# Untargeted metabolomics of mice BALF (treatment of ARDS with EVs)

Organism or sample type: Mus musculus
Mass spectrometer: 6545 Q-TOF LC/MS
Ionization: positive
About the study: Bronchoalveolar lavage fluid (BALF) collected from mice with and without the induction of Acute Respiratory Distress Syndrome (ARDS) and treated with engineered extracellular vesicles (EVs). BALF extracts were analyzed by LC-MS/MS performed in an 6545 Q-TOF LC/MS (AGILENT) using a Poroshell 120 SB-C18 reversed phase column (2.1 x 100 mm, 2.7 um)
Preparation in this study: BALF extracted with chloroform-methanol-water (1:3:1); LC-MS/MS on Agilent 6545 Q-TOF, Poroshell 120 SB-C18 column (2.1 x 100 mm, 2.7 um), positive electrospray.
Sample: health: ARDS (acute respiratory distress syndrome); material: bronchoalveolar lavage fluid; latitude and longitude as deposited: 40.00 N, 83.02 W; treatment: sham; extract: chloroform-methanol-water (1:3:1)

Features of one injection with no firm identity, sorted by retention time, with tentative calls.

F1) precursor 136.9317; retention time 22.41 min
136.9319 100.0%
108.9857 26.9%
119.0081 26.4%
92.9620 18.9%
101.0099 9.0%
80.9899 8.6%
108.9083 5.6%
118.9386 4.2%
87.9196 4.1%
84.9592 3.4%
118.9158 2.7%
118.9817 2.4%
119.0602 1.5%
Reads as inorganic or metal-containing ion. A better scan would help confirm this. Estimated probability 0.78.

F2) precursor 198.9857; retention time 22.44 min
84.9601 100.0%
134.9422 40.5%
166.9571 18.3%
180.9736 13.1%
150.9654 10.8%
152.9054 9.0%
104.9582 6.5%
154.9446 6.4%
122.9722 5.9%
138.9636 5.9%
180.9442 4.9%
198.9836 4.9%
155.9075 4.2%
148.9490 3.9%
Reads as inorganic or metal-containing ion. Estimated probability 0.80.

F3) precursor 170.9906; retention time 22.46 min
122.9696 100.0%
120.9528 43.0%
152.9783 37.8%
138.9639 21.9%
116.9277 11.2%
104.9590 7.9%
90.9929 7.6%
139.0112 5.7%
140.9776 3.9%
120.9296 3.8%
Reads as inorganic or metal-containing ion. Estimated probability 0.80.

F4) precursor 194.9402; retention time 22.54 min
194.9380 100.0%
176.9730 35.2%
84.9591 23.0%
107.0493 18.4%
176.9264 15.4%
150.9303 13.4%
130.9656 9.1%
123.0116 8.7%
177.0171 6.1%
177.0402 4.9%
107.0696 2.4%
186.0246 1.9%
Reads as inorganic or metal-containing ion. A better scan would help confirm this. Estimated probability 0.78.

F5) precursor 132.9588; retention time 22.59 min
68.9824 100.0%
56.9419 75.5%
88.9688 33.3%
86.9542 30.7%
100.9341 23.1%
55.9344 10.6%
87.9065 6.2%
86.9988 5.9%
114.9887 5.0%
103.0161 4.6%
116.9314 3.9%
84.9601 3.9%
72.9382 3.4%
Reads as inorganic or metal-containing ion. Estimated probability 0.80.

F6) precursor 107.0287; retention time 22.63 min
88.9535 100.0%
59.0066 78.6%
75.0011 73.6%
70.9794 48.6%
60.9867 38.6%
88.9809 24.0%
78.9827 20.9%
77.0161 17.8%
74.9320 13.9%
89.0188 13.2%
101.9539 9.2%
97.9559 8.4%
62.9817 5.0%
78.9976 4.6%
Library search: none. No confident formula. Losses from the precursor: H2O to 89.0188, CH4O to 75.0011, C2H6O to 60.9867.

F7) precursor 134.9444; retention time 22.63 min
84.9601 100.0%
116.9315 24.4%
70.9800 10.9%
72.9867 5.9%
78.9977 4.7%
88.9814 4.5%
Reads as inorganic or metal-containing ion. Estimated probability 0.80.

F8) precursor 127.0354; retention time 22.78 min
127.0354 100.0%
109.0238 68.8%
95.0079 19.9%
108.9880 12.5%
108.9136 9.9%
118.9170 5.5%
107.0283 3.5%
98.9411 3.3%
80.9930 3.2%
Reads as magnesium adduct ion (MgC3H7N2O2+). A better scan would help confirm this. Estimated probability 0.64.

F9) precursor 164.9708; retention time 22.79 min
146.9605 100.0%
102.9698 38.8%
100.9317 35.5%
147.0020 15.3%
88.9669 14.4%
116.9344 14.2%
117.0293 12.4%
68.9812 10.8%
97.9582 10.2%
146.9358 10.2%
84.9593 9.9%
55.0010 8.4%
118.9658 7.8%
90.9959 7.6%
Reads as inorganic or metal-containing ion. Estimated probability 0.80.

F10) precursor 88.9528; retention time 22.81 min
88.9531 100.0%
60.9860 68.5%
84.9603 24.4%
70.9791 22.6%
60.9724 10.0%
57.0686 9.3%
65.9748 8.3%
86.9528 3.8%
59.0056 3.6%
Reads as inorganic or metal-containing ion. Estimated probability 0.80.

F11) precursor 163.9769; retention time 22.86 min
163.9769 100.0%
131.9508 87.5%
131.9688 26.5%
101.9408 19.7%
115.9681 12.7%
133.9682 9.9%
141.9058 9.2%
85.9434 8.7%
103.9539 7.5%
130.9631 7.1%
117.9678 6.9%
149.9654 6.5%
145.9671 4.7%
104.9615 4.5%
Reads as inorganic or metal-containing ion. Estimated probability 0.80.

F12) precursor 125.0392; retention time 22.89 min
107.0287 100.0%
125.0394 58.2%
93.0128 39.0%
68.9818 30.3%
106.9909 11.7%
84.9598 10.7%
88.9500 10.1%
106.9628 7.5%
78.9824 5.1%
Reads as aluminium adduct ion (AlC2H10O4+). Estimated probability 0.56.

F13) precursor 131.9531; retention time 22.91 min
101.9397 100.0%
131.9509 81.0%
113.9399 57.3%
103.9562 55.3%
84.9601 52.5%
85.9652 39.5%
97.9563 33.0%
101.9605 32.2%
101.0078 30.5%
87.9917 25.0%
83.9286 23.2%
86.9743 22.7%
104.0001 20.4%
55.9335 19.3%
Reads as inorganic or metal-containing ion. Estimated probability 0.80.

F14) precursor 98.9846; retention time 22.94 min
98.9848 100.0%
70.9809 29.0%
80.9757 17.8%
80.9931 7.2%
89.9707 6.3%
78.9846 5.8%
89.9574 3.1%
Reads as inorganic or metal-containing ion. Estimated probability 0.80.

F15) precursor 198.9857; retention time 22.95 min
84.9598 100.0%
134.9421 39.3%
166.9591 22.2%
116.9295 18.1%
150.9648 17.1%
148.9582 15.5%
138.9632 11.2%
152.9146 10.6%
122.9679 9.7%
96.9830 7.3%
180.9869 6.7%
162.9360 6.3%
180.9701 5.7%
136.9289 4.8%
Reads as inorganic or metal-containing ion. Estimated probability 0.80.
